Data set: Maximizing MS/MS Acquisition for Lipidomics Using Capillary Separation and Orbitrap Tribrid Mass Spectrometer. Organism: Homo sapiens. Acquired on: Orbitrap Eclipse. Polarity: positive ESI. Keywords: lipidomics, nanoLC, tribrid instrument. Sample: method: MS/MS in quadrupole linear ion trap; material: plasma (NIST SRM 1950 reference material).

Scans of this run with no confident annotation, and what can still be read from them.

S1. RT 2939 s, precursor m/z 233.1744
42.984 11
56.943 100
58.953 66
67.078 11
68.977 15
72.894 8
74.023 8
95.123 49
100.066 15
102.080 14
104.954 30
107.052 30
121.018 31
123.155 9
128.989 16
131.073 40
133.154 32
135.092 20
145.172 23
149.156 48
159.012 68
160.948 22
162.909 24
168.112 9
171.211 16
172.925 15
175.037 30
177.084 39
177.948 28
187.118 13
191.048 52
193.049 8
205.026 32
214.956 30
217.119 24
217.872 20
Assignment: Not annotated.

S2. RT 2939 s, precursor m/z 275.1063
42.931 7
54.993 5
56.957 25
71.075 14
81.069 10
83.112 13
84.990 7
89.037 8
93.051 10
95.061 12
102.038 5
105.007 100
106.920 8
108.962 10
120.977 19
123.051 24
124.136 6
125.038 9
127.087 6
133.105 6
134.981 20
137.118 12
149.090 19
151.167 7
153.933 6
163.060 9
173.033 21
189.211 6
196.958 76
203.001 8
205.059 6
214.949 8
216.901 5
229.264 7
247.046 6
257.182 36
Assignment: No confident match or formula.

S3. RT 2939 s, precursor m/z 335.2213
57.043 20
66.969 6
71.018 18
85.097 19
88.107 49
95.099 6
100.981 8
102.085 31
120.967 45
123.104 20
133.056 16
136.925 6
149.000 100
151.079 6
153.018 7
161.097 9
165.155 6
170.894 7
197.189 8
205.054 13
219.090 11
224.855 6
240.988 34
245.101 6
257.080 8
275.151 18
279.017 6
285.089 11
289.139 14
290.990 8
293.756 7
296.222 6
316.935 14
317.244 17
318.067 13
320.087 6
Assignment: Tentative composition C20H31O4+. A better scan would help confirm this.

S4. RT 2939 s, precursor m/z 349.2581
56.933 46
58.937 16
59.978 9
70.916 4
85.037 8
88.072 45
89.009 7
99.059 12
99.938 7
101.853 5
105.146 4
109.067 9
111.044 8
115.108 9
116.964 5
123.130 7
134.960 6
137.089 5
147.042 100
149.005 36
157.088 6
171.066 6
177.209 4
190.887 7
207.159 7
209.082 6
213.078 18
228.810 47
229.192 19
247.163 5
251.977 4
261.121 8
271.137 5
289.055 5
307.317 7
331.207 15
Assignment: No annotation.

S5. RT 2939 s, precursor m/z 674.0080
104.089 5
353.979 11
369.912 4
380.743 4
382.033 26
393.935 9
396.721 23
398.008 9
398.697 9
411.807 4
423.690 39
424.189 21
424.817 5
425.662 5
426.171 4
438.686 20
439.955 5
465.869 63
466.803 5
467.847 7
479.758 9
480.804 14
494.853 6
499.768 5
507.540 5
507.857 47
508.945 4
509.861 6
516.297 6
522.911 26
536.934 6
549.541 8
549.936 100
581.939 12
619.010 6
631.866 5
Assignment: Likely inorganic or metal-containing ion. (p = 0.65)

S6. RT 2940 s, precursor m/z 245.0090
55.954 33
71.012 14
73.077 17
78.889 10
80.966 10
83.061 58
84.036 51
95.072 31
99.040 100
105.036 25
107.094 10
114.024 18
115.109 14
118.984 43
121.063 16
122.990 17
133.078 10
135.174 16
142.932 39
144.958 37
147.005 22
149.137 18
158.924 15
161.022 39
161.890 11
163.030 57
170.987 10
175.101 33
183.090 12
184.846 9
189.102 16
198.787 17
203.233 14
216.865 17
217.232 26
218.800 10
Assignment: No confident match or formula.

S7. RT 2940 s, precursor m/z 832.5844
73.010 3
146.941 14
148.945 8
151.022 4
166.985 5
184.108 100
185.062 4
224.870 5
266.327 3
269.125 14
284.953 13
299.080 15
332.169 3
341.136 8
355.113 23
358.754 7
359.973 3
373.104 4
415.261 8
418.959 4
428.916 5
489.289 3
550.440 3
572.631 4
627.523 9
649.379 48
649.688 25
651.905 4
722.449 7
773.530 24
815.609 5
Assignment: Tentative composition C48H83NO8P+. A better scan would help confirm this.

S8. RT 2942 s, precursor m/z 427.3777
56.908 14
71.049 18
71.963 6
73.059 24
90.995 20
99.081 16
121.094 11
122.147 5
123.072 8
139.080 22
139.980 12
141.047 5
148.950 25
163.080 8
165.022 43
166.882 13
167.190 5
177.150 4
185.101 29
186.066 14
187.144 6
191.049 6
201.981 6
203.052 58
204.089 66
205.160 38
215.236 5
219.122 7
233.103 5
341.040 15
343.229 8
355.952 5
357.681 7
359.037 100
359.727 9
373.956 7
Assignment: Ion formula C26H51O4+; adduct and structure open. A better scan would help confirm this. Much of the strong signal is not assigned to this ion.

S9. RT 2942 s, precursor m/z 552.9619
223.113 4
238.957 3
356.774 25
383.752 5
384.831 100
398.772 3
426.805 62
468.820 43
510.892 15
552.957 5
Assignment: Likely inorganic or metal-containing ion. (p = 0.65)

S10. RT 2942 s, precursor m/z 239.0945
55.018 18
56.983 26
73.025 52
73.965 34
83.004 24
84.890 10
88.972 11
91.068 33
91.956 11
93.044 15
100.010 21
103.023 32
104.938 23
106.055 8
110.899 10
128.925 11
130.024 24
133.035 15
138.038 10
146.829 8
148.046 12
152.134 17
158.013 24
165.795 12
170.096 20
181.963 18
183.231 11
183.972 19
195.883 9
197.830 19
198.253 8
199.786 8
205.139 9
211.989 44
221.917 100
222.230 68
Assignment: Not annotated.

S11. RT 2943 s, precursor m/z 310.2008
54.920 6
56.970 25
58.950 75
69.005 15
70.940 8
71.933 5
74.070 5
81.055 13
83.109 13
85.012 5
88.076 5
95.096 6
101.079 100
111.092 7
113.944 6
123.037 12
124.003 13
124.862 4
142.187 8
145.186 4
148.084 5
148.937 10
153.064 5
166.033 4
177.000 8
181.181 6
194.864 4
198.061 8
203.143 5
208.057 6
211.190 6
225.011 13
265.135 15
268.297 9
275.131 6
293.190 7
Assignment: Tentative composition C17H28NO4+. A better scan would help confirm this. Much of the strong signal is not assigned to this ion.

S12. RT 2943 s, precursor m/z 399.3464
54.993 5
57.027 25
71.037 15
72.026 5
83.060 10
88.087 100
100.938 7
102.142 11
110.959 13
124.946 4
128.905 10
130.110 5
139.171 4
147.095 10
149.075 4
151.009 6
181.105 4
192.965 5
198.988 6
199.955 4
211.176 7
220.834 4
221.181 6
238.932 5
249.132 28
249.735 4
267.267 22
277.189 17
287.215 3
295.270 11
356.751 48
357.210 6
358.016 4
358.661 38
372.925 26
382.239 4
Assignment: No annotation.

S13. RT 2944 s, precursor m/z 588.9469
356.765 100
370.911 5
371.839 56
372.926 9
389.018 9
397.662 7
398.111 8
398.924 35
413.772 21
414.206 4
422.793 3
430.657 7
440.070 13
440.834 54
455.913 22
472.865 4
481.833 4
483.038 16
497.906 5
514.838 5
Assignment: Likely inorganic or metal-containing ion. (p = 0.65)

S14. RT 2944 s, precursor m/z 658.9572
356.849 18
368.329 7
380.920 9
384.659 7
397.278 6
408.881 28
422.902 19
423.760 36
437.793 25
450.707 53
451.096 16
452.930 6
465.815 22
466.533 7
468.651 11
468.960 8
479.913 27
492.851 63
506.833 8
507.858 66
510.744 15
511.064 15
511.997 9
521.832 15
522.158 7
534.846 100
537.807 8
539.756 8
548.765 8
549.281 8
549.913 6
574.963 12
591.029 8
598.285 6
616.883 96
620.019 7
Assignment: Likely inorganic or metal-containing ion. (p = 0.65)

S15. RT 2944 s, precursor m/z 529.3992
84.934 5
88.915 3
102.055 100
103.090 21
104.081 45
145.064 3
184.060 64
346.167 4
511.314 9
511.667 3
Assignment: No confident match or formula.

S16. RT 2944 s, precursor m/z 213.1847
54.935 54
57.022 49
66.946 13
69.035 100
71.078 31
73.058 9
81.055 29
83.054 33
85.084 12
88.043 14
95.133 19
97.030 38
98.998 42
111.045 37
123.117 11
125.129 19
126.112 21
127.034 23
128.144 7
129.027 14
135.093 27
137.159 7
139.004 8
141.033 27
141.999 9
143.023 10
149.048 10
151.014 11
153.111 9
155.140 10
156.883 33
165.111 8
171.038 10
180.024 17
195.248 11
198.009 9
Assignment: Tentative composition C13H25O2+. Much of the strong signal is not assigned to this ion.
